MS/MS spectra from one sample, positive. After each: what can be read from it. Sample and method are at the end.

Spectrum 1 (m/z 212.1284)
55.0547;4
83.0856;6 C6H11+
95.0491;3
105.0336;74 C7H5O+ benzoyl
106.0369;17
126.0916;10
149.0599;100 C9H9O2+ (piece *CCOC(=O)c1ccccc1)
150.0632;30
194.1180;4
212.1284;6 precursor
Interpretation: Likely 2-ethoxyethyl benzoate, CCOCCOC(=O)c1ccccc1 (C11H14O3, [M+NH4]+). Estimated probability 0.74. RT = 189 s.
Structure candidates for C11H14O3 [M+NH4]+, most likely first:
0.74 2-ethoxyethyl benzoate, CCOCCOC(=O)c1ccccc1
0.06 2-ethoxy-2-phenyl-1,3-dioxolane, CCOC1(c2ccccc2)OCCO1
0.20 other

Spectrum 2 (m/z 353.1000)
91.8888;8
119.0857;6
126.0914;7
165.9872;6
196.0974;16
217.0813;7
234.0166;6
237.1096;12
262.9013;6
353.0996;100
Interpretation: Tentative composition C18H18NaO6+. A better scan would help confirm this. RT = 190 s

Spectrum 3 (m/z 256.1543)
74.0968;20
95.0856;22 C7H11+
97.0648;13 C6H9O+
105.0336;23 C7H5O+
149.0599;100
150.0632;15
167.0856;11 C13H11+
179.1069;12 C11H15O2+
181.1225;14 C11H17O2+
183.1020;31 C10H15O3+
Interpretation: Composition C13H22NO4+; not identified further. Estimated probability 0.99. RT = 190 s

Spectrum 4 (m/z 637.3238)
91.8874;4
91.8899;3
180.1023;6 C10H14NO2+
271.1444;7 C16H19N2O2+
343.1653;35 C19H23N2O4+
344.1729;100 C19H24N2O4+•
345.1765;20
484.5266;2
618.9166;3
637.3209;3 precursor
Interpretation: C34H45N4O8+; most likely C17H22N2O4 as [2M+H]+. No structure assigned. Another ion of the same compound would help confirm this. Estimated probability 0.76. RT = 191 s

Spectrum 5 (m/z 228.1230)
105.0336;24 C7H5O+ benzoyl
106.0369;2
149.0599;100 C9H9O2+ (piece *CCOC(=O)c1ccccc1)
150.0631;11
211.0967;2
Interpretation: Likely 2-(2-Hydroxyethoxy)ethyl benzoate, O=C(OCCOCCO)c1ccccc1 (C11H14O4, [M+NH4]+). Likely class: Benzene and substituted derivatives. Estimated probability 0.82. RT = 192 s.
Structure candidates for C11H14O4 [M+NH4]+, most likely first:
0.82 2-(2-Hydroxyethoxy)ethyl benzoate, O=C(OCCOCCO)c1ccccc1
0.18 other

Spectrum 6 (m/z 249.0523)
85.0651;47 C5H9O+
91.8880;39
111.0806;51 C7H11O+
125.0904;59
131.0861;100 C10H11+
137.0962;40 C9H13O+
145.1015;62
159.0808;72 C11H11O+
173.0965;79
191.1067;41
Interpretation: Tentative composition C11H14KO4+. Estimated probability 0.54. RT = 193 s

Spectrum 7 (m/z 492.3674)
70.0655;3
89.0599;7
90.9975;3
97.8705;3
100.0758;5 C5H10NO+
128.0708;20 C6H10NO2+
180.1023;9 C10H14NO2+
186.1926;3
474.3581;100 C29H48NO4+
475.3607;33
Interpretation: C29H50NO5+; most likely C29H49NO5 as [M+H]+. No structure assigned. Estimated probability 0.88. RT = 195 s

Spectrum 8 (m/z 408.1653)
167.0704;5 C9H11O3+
271.0963;4 C16H15O4+
281.0809;7 C17H13O4+
313.1071;36 C18H17O5+
314.1104;8
355.1177;100 C20H19O6+
356.1211;24
357.1245;2
373.1283;21 C20H21O7+
374.1319;5
Interpretation: [M+NH4]+ of C20H22O8; best candidate, uncertain: COc1cc(CCC(=O)O)cc(-c2cc(CCC(=O)O)cc(OC)c2O)c1O. Estimated probability 0.64. RT = 196 s.
Structure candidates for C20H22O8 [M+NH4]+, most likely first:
0.64 COc1cc(CCC(=O)O)cc(-c2cc(CCC(=O)O)cc(OC)c2O)c1O
0.36 other

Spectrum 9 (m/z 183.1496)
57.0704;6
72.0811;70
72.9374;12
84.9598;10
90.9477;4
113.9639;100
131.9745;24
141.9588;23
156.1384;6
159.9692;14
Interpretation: C10H19N2O+; most likely C10H18N2O as [M+H]+. No structure assigned. Some main peaks are unassigned, so the spectrum may be mixed. RT = 196 s

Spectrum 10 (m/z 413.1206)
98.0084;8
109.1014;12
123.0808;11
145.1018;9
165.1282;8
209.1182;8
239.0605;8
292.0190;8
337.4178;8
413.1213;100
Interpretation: Tentative composition C20H22NaO8+. RT = 197 s

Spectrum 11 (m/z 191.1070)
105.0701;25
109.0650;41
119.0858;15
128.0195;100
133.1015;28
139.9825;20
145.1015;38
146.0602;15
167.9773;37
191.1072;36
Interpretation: Composition C12H15O2+; not identified further. RT = 197 s

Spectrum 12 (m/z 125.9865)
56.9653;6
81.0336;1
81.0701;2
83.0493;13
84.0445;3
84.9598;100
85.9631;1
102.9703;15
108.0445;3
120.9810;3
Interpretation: Probably not a sample metabolite as such: calcium adduct ion, CaC3H4NO2+. Estimated probability 0.65. RT = 198 s

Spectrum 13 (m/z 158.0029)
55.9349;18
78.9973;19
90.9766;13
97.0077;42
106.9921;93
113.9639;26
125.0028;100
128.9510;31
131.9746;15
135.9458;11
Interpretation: Unknown. RT = 198 s

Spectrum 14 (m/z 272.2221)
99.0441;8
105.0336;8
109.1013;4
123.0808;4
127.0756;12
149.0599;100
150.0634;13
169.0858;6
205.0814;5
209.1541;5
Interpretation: Tentative composition C15H30NO3+. RT = 199 s

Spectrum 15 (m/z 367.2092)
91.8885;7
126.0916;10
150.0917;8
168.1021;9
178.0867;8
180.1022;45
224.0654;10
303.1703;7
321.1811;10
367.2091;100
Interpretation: Tentative composition C18H32NaO6+. A better scan would help confirm this. RT = 199 s

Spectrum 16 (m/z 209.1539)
93.0699;11 C7H9+
99.0441;21 C5H7O2+
99.0805;20 C6H11O+
105.0336;53 C7H5O+
109.0650;7 C7H9O+
109.1013;19 C8H13+
133.1015;10 C10H13+
149.0599;100
153.0911;15 C9H13O2+
165.1276;10 C11H17O+
Interpretation: C13H21O2+; most likely C13H20O2 as [M+H]+. No structure assigned. Estimated probability 0.89. RT = 199 s

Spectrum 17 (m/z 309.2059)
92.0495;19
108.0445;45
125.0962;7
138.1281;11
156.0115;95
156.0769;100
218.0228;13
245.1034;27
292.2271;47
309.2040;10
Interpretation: Composition C18H29O4+; not identified further. A better scan would help confirm this. Some main peaks are unassigned, so the spectrum may be mixed. RT = 200 s

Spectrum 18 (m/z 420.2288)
55.0547;5 C4H7+
83.0856;5 C6H11+
91.8881;3
97.0647;2
123.0442;3
126.0916;12 C7H12NO+
235.1228;4
295.1441;100 C18H19N2O2+
296.1476;18
420.2282;12 precursor
Interpretation: Tentative composition C25H30N3O3+. Estimated probability 0.71. RT = 200 s

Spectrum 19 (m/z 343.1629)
81.0700;7 C6H9+
89.0598;10
99.0442;8 C5H7O2+
107.0857;8 C8H11+
109.0651;9 C7H9O+
127.0755;9 C7H11O2+
148.0735;7 C7H11NNaO+
202.0841;24 C10H13NNaO2+
291.1956;15
343.1628;100 precursor
Interpretation: C17H24N2NaO4+; most likely C17H24N2O4 as [M+Na]+. No structure assigned. A better scan would help confirm this. Estimated probability 0.82. RT = 200 s.
Structure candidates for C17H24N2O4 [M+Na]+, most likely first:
0.22 COC(=O)C(Cc1ccccc1)NC(=O)C(CC(C)C)NC=O
0.03 5-formamido-6-oxo-6-(4-phenylbutylamino)hexanoic acid, O=CNC(CCCC(=O)O)C(=O)NCCCCc1ccccc1
0.75 other

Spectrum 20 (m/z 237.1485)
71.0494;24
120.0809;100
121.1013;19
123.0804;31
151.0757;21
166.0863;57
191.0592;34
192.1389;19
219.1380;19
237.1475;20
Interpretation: Neutral losses: H2O to 219.1380. Small ions: 151.0757 C9H11O2+, 123.0804 C8H11O+, 121.1013 C9H13+, 71.0494 C4H7O+. RT = 201 s

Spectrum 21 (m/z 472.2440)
124.0758;6 C7H10NO+
138.0920;2
168.0657;5 C8H10NO3+
180.1021;100 C10H14NO2+
181.1054;8
303.1702;29 C17H23N2O3+
304.1737;6
347.1601;24 C18H23N2O5+
348.1634;5
472.2439;2 precursor
Interpretation: Tentative composition C25H34N3O6+. A better scan would help confirm this. Estimated probability 0.86. RT = 202 s

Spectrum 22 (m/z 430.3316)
81.0337;3 C5H5O+
91.8882;4
100.0757;3 C5H10NO+
123.0809;2 C8H11O+
128.0709;23 C6H10NO2+
140.1075;2 C8H14NO+
156.1019;2 C8H14NO2+
161.1326;4 C12H17+
355.9556;2
430.3316;100 precursor
Interpretation: C27H44NO3+; most likely C27H43NO3 as [M+H]+. No structure assigned. Estimated probability 0.77. RT = 204 s.
Structure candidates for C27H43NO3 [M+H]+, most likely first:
0.04 CC(C1=NCC(CO)C(=O)C1)C1CCC2C3CCC4CC(O)CCC4(C)C3CCC12C (in silico)
0.04 CC(C1=NCC(C)(O)CC1=O)C1CCC2C3CCC4CC(O)CCC4(C)C3CCC12C (in silico)
0.03 CC(C1=NCC(CO)CC1=O)C1CCC2C3CCC4CC(O)CCC4(C)C3CCC12C (in silico)
0.03 CC1C2NCC(CO)C=C2OC2CC3C4CCC5CC(O)CCC5(C)C4CCC3(C)C21 (in silico)
0.86 other

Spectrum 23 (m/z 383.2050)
57.0339;9 C3H5O+
59.0496;100 C3H7O+
69.0702;5 C5H9+
83.0857;12 C6H11+
115.0756;8 C6H11O2+
117.0912;35 C6H13O2+
123.0419;31 C5H8NaO2+
126.0916;33
175.1329;10 C9H19O3+
383.2039;21 precursor
Interpretation: Tentative composition C18H32NaO7+. Another ion of the same compound would help confirm this. Estimated probability 0.69. RT = 205 s

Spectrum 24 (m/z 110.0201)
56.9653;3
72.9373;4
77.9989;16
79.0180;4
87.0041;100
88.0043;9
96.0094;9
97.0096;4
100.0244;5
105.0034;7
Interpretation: Probably not a sample metabolite as such: magnesium adduct ion, MgC2H4N3O+. A better scan would help confirm this. Estimated probability 0.89. RT = 206 s

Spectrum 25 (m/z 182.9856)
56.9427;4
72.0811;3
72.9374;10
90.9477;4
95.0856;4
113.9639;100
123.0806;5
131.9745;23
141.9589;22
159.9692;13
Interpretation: Likely inorganic or metal-containing ion. Estimated probability 0.80. RT = 206 s

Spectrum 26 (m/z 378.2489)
59.0496;100 C3H7O+
83.0492;6 C5H7O+
91.8888;11
95.0857;8 C7H11+
101.0598;8 C5H9O2+
143.1071;6 C8H15O2+
180.1021;11 C10H14NO2+
307.7974;5
341.7976;5
343.2107;6
Interpretation: C18H36NO7+; most likely C18H32O7 as [M+NH4]+. No structure assigned. Estimated probability 0.78. RT = 207 s

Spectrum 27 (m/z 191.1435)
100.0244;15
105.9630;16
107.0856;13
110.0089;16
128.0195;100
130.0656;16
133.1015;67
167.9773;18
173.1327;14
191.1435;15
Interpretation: Composition C13H19O+; not identified further. Some main peaks are unassigned, so the spectrum may be mixed. RT = 207 s

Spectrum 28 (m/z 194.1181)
81.0701;30 C6H9+
89.0597;83
107.0857;34 C8H11+
126.9723;26
135.0444;41 C8H7O2+
135.1171;26 C10H15+
141.9706;47
142.9782;29
170.9733;52
194.1179;100 precursor
Interpretation: Tentative composition C11H16NO2+. A better scan would help confirm this. Estimated probability 0.88. RT = 207 s

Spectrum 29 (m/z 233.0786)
57.0340;14 C3H5O+
91.8891;8
95.0855;11 C7H11+
97.0649;17 C6H9O+
99.0441;8 C5H7O2+
164.9207;12
164.9303;10
173.0599;7 C11H9O2+
207.0336;10
233.0786;100 precursor
Interpretation: C11H14NaO4+; most likely C11H14O4 as [M+Na]+. No structure assigned. A better scan would help confirm this. Estimated probability 0.71. RT = 208 s.
Structure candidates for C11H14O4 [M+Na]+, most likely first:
0.34 Dimethyl carbate, COC(=O)C1C2C=CC(C2)C1C(=O)OC
0.66 other

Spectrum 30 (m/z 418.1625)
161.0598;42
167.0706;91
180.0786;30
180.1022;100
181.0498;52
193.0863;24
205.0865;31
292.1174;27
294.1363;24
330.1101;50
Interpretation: Probably not a sample metabolite as such: calcium adduct ion, CaC16H30N2O8+. Estimated probability 0.55. RT = 208 s

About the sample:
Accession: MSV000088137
